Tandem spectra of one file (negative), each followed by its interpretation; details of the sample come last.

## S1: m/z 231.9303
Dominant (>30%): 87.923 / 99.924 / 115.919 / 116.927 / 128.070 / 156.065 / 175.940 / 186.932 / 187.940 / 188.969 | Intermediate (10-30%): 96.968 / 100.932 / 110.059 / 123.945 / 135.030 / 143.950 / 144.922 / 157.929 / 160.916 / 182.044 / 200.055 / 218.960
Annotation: Likely inorganic or metal-containing ion. Retention time: 2.4 min. Energy setting: 30.

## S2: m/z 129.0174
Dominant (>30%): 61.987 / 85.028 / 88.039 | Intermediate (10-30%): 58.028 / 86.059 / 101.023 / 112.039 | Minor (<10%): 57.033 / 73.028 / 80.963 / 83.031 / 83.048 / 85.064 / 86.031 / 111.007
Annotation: Precursor loses CO2 to 85.028. Formula: undetermined. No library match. The spectrum may be mixed. Retention time: 2.4 min. Energy setting: 30.

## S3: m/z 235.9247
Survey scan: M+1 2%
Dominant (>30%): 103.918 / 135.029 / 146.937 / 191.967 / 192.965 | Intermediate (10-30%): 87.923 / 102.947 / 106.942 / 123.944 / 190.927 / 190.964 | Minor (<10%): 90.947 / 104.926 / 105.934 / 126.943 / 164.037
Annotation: Likely inorganic or metal-containing ion. Retention time: 2.5 min. Energy setting: 30.

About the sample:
Species: Homo sapiens
Preparation in this study: Cell extracts dried and redissolved in 50% acetonitrile; UPLC HSS T3 column, water/acetonitrile with 0.1% formic acid gradient; Q-Exactive Plus, positive and negative ESI separately, m/z 70-1050.
Time: 72 h pyruvate deprivation
Material: colorectal cancer cells
Method: negative mode, HSS T3 reversed phase
Treatment: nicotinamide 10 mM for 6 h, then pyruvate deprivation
Genotype: SIRT3 knockdown (shSIRT3)
Strain: RKO
Study: SIRT3 induces cell senescence via regulating deacetylation of SLC25A13 in colorectal cancer
